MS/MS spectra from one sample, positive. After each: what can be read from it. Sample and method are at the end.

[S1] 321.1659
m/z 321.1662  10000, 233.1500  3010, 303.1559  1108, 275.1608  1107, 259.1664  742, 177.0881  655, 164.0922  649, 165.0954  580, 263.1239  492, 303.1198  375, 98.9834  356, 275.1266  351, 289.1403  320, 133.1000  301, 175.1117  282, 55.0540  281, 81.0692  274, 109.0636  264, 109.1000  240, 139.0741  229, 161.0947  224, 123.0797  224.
C16H26NaO5+; most likely C16H26O5 as [M+Na]+. No structure assigned. Elutes at 12.4 min.

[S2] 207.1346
m/z 207.1353  10000 "C13H19O2+ (precursor)", 179.0330  8438, 105.0690  8022 "C8H9+", 161.0224  5757, 119.0847  5098 "C9H11+ loss of C4H8O2", 133.0638  4607 "C9H9O+ loss of C4H10O", 192.0921  4458, 91.0535  4177 "C7H7+", 133.1003  3701 "C10H13+ loss of C3H6O2", 93.0691  3640 "C7H9+", 95.0847  2920 "C7H11+", 81.0691  2888 "C6H9+", 147.1159  2842 "C11H15+ loss of C2H4O2", 161.0587  2764, 149.0950  2642 "C10H13O+ loss of C3H6O", 161.0950  2551 "C11H13O+ loss of C2H6O", 161.1313  2529 "C12H17+ loss of CH2O2", 107.0847  2505 "C8H11+", 123.0793  2461 "C8H11O+ loss of C5H8O", 67.0537  2352 "C5H7+", 79.0536  2217 "C6H7+", 55.0538  2183 "C4H7+".
The ion is C13H19O2+. Elutes at 12.4 min.

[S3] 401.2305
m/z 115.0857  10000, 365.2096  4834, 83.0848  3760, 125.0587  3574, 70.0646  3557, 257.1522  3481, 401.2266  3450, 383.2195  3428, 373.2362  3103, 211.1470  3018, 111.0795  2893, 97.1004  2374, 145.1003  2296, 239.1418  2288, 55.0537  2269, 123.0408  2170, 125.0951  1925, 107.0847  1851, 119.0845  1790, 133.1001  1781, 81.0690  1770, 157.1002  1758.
Precursor loses H2O to 383.2195. Fragments with one fitting formula: 157.1002 C12H13+, 145.1003 C11H13+, 133.1001 C10H13+, 125.0951 C8H13O+, 125.0587 C7H9O2+, 119.0845 C9H11+, 115.0857 C5H11N2O+, 111.0795 C7H11O+, 107.0847 C8H11+, 97.1004 C7H13+, 83.0848 C6H11+, 81.0690 C6H9+, 70.0646 C4H8N+, 55.0537 C4H7+. No confident formula. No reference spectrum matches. Elutes at 12.4 min.

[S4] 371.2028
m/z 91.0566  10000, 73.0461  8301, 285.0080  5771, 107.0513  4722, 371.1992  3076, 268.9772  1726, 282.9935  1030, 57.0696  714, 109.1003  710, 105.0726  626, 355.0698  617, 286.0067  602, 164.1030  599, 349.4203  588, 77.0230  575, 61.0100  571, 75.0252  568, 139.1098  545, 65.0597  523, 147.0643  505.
Fragments with one fitting formula: 147.0643 C6H11O4+, 109.1003 C8H13+, 77.0230 C2H5O3+, 57.0696 C4H9+. No confident formula. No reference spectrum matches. Elutes at 12.5 min.

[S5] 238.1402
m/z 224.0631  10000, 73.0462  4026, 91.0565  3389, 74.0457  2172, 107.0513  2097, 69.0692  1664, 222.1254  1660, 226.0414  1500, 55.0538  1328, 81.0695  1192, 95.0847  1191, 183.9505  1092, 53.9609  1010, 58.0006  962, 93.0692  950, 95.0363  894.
Fragments with one fitting formula: 95.0847 C7H11+, 81.0695 C6H9+, 69.0692 C5H9+, 55.0538 C4H7+. No confident formula. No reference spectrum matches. Elutes at 12.3 min.

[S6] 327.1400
m/z 327.1392  10000 "C14H24NaO7+ (precursor)", 95.0848  8439 "C7H11+", 121.0618  8074 "C6H10NaO+", 123.0408  7153 "C5H8NaO2+", 81.0692  7125 "C6H9+", 57.0694  5904 "C4H9+", 69.0692  5646 "C5H9+", 67.0536  5351 "C5H7+", 137.0561  5306 "C6H10NaO2+", 77.0076  5299, 197.0769  5265 "C8H14NaO4+", 313.2030  5003, 107.0847  4295 "C8H11+", 109.1003  4188 "C8H13+", 93.0691  3707 "C7H9+", 55.0538  3604 "C4H7+", 71.0850  3587 "C5H11+", 269.1347  3257 "C12H22NaO5+ loss of C2H2O2", 83.0848  3171 "C6H11+", 183.1168  2732, 133.1004  2694 "C10H13+", 57.0332  2619 "C3H5O+".
Tentative composition C14H24NaO7+. Another ion of the same compound would help confirm this. Elutes at 12.4 min.

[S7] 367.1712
m/z 367.1697  10000 "C17H28NaO7+ (precursor)", 309.1663  2834 "C17H25O5+ loss of H3NaO2", 123.0407  2440 "C5H8NaO2+", 307.1500  1573 "C15H24NaO5+ loss of C2H4O2", 95.0845  1487 "C7H11+", 193.0822  1263 "C9H14NaO3+", 309.1284  1212 "C14H22NaO6+ loss of C3H6O", 81.0693  1116 "C6H9+", 237.1094  1067 "C13H17O4+", 83.0850  1006 "C6H11+", 293.1354  936 "C16H21O5+ loss of CH7NaO2", 159.1164  919 "C12H15+", 249.1084  906 "C12H18NaO4+", 251.1223  880, 163.0724  847 "C8H12NaO2+", 69.0694  829 "C5H9+", 67.0537  829 "C5H7+", 57.0696  804 "C4H9+", 123.0795  801 "C8H11O+", 107.0849  784 "C8H11+", 349.1578  765, 145.0998  717 "C11H13+".
Tentative composition C17H28NaO7+. Elutes at 12.3 min.

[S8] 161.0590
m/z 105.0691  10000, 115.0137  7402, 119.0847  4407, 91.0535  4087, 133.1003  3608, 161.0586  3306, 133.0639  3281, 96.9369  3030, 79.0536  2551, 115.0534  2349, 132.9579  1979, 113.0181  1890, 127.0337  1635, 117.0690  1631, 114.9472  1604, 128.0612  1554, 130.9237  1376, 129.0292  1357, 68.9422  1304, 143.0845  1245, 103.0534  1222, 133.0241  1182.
Tentative composition C10H9O2+. Elutes at 12.5 min.

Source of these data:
Acquired on: Orbitrap Fusion Lumos
Study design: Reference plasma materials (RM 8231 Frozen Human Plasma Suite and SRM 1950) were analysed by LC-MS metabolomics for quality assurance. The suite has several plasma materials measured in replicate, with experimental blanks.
Method: C18 HSS T3, positive mode
Run type: blank
Project: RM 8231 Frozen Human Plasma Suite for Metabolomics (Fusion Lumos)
